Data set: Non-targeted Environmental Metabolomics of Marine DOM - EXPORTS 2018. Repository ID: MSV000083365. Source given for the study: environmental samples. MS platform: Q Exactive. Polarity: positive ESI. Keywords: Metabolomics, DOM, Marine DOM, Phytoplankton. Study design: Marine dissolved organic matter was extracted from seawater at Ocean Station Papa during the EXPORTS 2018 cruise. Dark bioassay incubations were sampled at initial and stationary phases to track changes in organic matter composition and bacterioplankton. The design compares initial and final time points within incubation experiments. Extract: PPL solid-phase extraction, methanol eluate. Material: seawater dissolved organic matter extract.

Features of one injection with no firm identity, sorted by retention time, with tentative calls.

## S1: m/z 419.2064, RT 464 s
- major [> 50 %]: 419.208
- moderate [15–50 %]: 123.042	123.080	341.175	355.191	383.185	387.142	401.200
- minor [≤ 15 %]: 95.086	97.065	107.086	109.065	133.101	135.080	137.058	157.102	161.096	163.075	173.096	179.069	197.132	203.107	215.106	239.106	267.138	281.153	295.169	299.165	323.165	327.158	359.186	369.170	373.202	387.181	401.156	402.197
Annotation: Tentative composition C23H31O7+. (p = 0.81).
Peak assignments: 95.086 C7H11+ | 97.065 C6H9O+ | 107.086 C8H11+ | 109.065 C7H9O+ | 123.080 C8H11O+ | 133.101 C10H13+ | 135.080 C9H11O+ | 157.102 C12H13+ | 161.096 C11H13O+ | 163.075 C10H11O2+ | 173.096 C12H13O+ | 197.132 C15H17+ | 203.107 C13H15O2+ | 215.106 C14H15O2+ | 239.106 C16H15O2+ | 267.138 C18H19O2+ | 281.153 C19H21O2+ | 295.169 C20H23O2+ | 299.165 C19H23O3+ | 323.165 C21H23O3+ | 341.175 C21H25O4+ | 355.191 C22H27O4+ | 359.186 C21H27O5+ | 369.170 C22H25O5+ | 373.202 C22H29O5+ | 383.185 C23H27O5+ | 387.181 C22H27O6+ | 419.208 precursor

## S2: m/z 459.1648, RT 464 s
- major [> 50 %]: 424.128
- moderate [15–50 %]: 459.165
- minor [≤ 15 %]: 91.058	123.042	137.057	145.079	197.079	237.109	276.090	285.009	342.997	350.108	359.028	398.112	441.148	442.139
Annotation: Mass differences fit NH3 to 442.139, H2O + NH3 to 424.128.

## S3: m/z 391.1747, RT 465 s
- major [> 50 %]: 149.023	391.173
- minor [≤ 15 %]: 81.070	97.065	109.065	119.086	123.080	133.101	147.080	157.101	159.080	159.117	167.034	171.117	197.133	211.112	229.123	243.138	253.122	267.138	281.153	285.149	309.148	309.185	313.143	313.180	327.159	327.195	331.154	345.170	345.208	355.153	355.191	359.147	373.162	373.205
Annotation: Ranked ion formulas (unconfirmed): C21H27O7+ (74% of fragment height). If right, neutral C21H26O7, [M+H]+. Assuming C21H27O7+: fragments: 345.170 C20H25O5+, 331.154 C19H23O5+, 327.159 C20H23O4+, 313.180 C20H25O3+, 313.143 C19H21O4+, 309.148 C20H21O3+, 285.149 C18H21O3+, 281.153 C19H21O2+, 267.138 C18H19O2+, 253.122 C17H17O2+, 243.138 C16H19O2+, 229.123 C15H17O2+, 211.112 C15H15O+, 197.133 C15H17+, 171.117 C13H15+, 167.034 C8H7O4+, 159.117 C12H15+, 159.080 C11H11O+, 157.101 C12H13+, 149.023 C8H5O3+, 147.080 C10H11O+, 133.101 C10H13+, 123.080 C8H11O+, 119.086 C9H11+, 109.065 C7H9O+, 97.065 C6H9O+, 81.070 C6H9+.

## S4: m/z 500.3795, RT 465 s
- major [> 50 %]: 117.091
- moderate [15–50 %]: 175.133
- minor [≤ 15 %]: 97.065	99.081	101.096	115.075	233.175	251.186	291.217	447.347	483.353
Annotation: [M+NH4]+ of C24H50O9, probably PPG (8), CC(O)COC(C)COC(C)COC(C)COC(C)COC(C)COC(C)COC(C)CO. Class: Organooxygen compounds. (p = 0.77).
Ranked candidates for C24H50O9 [M+NH4]+: 77% PPG (8), CC(O)COC(C)COC(C)COC(C)COC(C)COC(C)COC(C)COC(C)CO | 5% OCCCOCCCOCCCOCCCOCCCOCCCOCCCOCCCO | 4% CC(O)COC(C)COC(C)COC(C)COCC(C)OCC(C)OCC(C)OCC(C)O | 14% something else
Peak assignments: 115.075 C6H11O2+ | 117.091 C6H13O2+ | 175.133 C9H19O3+ | 233.175 C12H25O4+ | 483.353 C24H51O9+

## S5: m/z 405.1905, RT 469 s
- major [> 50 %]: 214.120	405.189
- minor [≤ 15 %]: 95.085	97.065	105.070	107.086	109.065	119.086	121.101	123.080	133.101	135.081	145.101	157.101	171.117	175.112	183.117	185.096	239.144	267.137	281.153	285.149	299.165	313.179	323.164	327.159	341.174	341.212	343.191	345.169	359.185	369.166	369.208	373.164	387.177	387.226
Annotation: Tentative composition C22H29O7+. (p = 0.72).
Peak assignments: 95.085 C7H11+ | 97.065 C6H9O+ | 105.070 C8H9+ | 107.086 C8H11+ | 109.065 C7H9O+ | 119.086 C9H11+ | 121.101 C9H13+ | 123.080 C8H11O+ | 133.101 C10H13+ | 135.081 C9H11O+ | 145.101 C11H13+ | 157.101 C12H13+ | 171.117 C13H15+ | 175.112 C12H15O+ | 183.117 C14H15+ | 185.096 C13H13O+ | 239.144 C17H19O+ | 267.137 C18H19O2+ | 281.153 C19H21O2+ | 285.149 C18H21O3+ | 313.179 C20H25O3+ | 323.164 C21H23O3+ | 327.159 C20H23O4+ | 343.191 C21H27O4+ | 345.169 C20H25O5+ | 359.185 C21H27O5+ | 373.164 C21H25O6+ | 405.189 precursor

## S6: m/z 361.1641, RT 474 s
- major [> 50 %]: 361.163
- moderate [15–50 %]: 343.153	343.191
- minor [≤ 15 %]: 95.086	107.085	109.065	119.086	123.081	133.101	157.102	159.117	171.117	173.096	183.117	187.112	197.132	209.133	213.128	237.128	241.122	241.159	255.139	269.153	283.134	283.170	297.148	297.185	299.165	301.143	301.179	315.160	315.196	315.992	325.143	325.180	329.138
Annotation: Mass differences fit H2O to 343.153, CH2O2 to 315.160, C2H4O2 to 301.143, CH2O2 + H2O to 297.148. By mass alone: 173.096 C12H13O+, 171.117 C13H15+, 159.117 C12H15+, 157.102 C12H13+, 133.101 C10H13+, 123.081 C8H11O+, 119.086 C9H11+, 109.065 C7H9O+, 107.085 C8H11+, 95.086 C7H11+.

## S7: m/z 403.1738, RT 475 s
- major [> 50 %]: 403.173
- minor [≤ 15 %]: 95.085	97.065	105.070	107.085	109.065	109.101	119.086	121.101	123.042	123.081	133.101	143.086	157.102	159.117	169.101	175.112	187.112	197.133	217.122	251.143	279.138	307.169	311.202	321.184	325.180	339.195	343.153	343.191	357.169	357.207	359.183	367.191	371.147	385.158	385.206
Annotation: Tentative composition C20H28NaO7+. Another ion of the same compound would help confirm this. (p = 0.52).
Peak assignments: 95.085 C7H11+ | 97.065 C6H9O+ | 105.070 C8H9+ | 107.085 C8H11+ | 109.065 C7H9O+ | 109.101 C8H13+ | 119.086 C9H11+ | 121.101 C9H13+ | 123.042 C5H8NaO2+ | 123.081 C8H11O+ | 133.101 C10H13+ | 143.086 C11H11+ | 157.102 C12H13+ | 159.117 C12H15+ | 169.101 C13H13+ | 175.112 C12H15O+ | 187.112 C13H15O+ | 197.133 C15H17+ | 217.122 C14H17O2+ | 251.143 C18H19O+ | 279.138 C19H19O2+ | 343.153 C20H23O5+ | 359.183 C19H28NaO5+ | 371.147 C19H24NaO6+ | 403.173 precursor

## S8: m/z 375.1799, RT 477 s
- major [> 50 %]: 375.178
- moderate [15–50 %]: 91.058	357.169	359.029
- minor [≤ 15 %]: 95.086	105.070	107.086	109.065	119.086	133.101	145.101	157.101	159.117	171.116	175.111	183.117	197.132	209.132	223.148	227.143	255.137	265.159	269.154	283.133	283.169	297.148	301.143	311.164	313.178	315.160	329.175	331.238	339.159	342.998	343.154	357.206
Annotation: Tentative composition C21H27O6+. (p = 0.52).
Peak assignments: 95.086 C7H11+ | 105.070 C8H9+ | 107.086 C8H11+ | 109.065 C7H9O+ | 119.086 C9H11+ | 133.101 C10H13+ | 145.101 C11H13+ | 157.101 C12H13+ | 159.117 C12H15+ | 171.116 C13H15+ | 175.111 C12H15O+ | 183.117 C14H15+ | 197.132 C15H17+ | 209.132 C16H17+ | 223.148 C17H19+ | 227.143 C16H19O+ | 255.137 C17H19O2+ | 265.159 C19H21O+ | 269.154 C18H21O2+ | 283.133 C18H19O3+ | 283.169 C19H23O2+ | 297.148 C19H21O3+ | 301.143 C18H21O4+ | 311.164 C20H23O3+ | 315.160 C19H23O4+ | 329.175 C20H25O4+ | 339.159 C21H23O4+ | 343.154 C20H23O5+ | 357.169 C21H25O5+ | 375.178 precursor

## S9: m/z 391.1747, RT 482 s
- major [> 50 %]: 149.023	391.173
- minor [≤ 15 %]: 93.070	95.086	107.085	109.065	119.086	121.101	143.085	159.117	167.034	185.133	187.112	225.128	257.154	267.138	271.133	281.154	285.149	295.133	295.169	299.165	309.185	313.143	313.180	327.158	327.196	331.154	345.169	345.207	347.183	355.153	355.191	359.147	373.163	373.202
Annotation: Ranked ion formulas (unconfirmed): C21H27O7+ (79% of fragment height). If right, neutral C21H26O7, [M+H]+. Assuming C21H27O7+: fragments: 331.154 C19H23O5+, 313.180 C20H25O3+, 313.143 C19H21O4+, 299.165 C19H23O3+, 295.169 C20H23O2+, 295.133 C19H19O3+, 285.149 C18H21O3+, 281.154 C19H21O2+, 271.133 C17H19O3+, 267.138 C18H19O2+, 257.154 C17H21O2+, 225.128 C16H17O+, 187.112 C13H15O+, 185.133 C14H17+, 167.034 C8H7O4+, 159.117 C12H15+, 149.023 C8H5O3+, 143.085 C11H11+, 121.101 C9H13+, 119.086 C9H11+, 109.065 C7H9O+, 107.085 C8H11+, 95.086 C7H11+, 93.070 C7H9+.

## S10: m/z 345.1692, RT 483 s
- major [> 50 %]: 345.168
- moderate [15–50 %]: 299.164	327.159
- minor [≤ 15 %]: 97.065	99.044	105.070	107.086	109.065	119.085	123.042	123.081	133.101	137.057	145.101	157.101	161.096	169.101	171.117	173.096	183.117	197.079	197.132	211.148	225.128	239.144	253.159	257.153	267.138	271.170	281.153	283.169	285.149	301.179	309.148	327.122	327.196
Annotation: Mass differences fit H2O to 327.159, CH2O2 to 299.164, C2H4O2 to 285.149, CH2O2 + H2O to 281.153. By mass alone: 171.117 C13H15+, 169.101 C13H13+, 157.101 C12H13+, 145.101 C11H13+, 133.101 C10H13+, 123.081 C8H11O+, 119.085 C9H11+, 109.065 C7H9O+, 107.086 C8H11+, 105.070 C8H9+, 99.044 C5H7O2+, 97.065 C6H9O+.

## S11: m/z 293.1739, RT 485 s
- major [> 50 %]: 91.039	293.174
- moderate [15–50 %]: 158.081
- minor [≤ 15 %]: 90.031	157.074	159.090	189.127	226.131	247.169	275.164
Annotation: Tentative composition C17H25O4+. A better scan would help confirm this. (p = 0.71).
Peak assignments: 91.039 C3H7O3+ | 293.174 precursor

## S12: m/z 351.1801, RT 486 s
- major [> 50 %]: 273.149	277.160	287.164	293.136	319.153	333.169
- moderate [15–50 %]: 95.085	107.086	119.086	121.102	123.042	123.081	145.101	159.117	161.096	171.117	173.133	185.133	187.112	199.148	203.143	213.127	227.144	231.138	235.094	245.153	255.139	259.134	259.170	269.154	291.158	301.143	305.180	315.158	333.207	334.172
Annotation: Ion C19H27O6+, likely [M+H]+ of C19H26O6; structure open. (p = 0.94).
Peak assignments: 95.085 C7H11+ | 107.086 C8H11+ | 119.086 C9H11+ | 121.102 C9H13+ | 123.081 C8H11O+ | 145.101 C11H13+ | 159.117 C12H15+ | 161.096 C11H13O+ | 171.117 C13H15+ | 173.133 C13H17+ | 185.133 C14H17+ | 187.112 C13H15O+ | 199.148 C15H19+ | 203.143 C14H19O+ | 213.127 C15H17O+ | 231.138 C15H19O2+ | 245.153 C16H21O2+ | 259.134 C16H19O3+ | 259.170 C17H23O2+ | 269.154 C18H21O2+ | 273.149 C17H21O3+ | 287.164 C18H23O3+ | 301.143 C18H21O4+ | 315.158 C19H23O4+ | 319.153 C18H23O5+ | 333.169 C19H25O5+

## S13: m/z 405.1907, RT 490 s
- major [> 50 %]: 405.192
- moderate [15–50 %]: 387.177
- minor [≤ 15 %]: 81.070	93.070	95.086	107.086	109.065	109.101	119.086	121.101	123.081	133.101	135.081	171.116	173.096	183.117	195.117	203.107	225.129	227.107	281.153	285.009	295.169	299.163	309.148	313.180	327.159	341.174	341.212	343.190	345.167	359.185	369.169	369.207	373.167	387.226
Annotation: Ion C22H29O7+, likely [M+H]+ of C22H28O7; structure open. (p = 0.81).
Ranked candidates: 37% C=C1C(=O)C23CC1CCC2C12COC(O)C1C(C)(C)C(OC(C)=O)CC2OC3=O as [M+H]+ | 8% Xerophilusin G, C=C1C(=O)C23C(O)C1CCC2C12COC3(O)C(O)C1C(C)(COC(C)=O)CCC2O as [M+H-H2O]+ | 55% something else
Peak assignments: 81.070 C6H9+ | 93.070 C7H9+ | 95.086 C7H11+ | 107.086 C8H11+ | 109.065 C7H9O+ | 109.101 C8H13+ | 119.086 C9H11+ | 121.101 C9H13+ | 123.081 C8H11O+ | 133.101 C10H13+ | 135.081 C9H11O+ | 171.116 C13H15+ | 173.096 C12H13O+ | 183.117 C14H15+ | 195.117 C15H15+ | 203.107 C13H15O2+ | 225.129 C16H17O+ | 227.107 C15H15O2+ | 281.153 C19H21O2+ | 295.169 C20H23O2+ | 309.148 C20H21O3+ | 313.180 C20H25O3+ | 327.159 C20H23O4+ | 343.190 C21H27O4+ | 359.185 C21H27O5+ | 369.169 C22H25O5+ | 405.192 precursor

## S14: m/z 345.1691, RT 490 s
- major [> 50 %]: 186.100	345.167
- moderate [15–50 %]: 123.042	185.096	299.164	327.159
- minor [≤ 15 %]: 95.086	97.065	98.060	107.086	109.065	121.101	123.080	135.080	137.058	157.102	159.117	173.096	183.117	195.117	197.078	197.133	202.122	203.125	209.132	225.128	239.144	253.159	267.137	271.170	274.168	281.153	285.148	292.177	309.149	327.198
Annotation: Mass differences fit H2O to 327.159, CH2O2 to 299.164, C2H4O2 to 285.148, CH2O2 + H2O to 281.153. By mass alone: 159.117 C12H15+, 157.102 C12H13+, 135.080 C9H11O+, 123.080 C8H11O+, 121.101 C9H13+, 109.065 C7H9O+, 107.086 C8H11+, 98.060 C5H8NO+, 97.065 C6H9O+, 95.086 C7H11+.

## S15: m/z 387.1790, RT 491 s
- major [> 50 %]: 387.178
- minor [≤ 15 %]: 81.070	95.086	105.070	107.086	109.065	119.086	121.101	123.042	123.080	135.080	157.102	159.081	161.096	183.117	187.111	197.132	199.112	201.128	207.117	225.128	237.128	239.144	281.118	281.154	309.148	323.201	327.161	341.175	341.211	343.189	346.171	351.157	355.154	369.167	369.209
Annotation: Ion C20H28NaO6+, likely [M+Na]+ of C20H28O6; structure open. A better scan would help confirm this. (p = 0.84).
Peak assignments: 81.070 C6H9+ | 95.086 C7H11+ | 105.070 C8H9+ | 107.086 C8H11+ | 109.065 C7H9O+ | 119.086 C9H11+ | 121.101 C9H13+ | 123.042 C5H8NaO2+ | 123.080 C8H11O+ | 135.080 C9H11O+ | 157.102 C12H13+ | 159.081 C11H11O+ | 161.096 C11H13O+ | 183.117 C14H15+ | 187.111 C13H15O+ | 197.132 C15H17+ | 199.112 C14H15O+ | 201.128 C14H17O+ | 207.117 C16H15+ | 225.128 C16H17O+ | 237.128 C17H17O+ | 239.144 C17H19O+ | 281.118 C18H17O3+ | 281.154 C19H21O2+ | 309.148 C20H21O3+ | 343.189 C19H28NaO4+ | 369.167 C20H26NaO5+ | 387.178 precursor
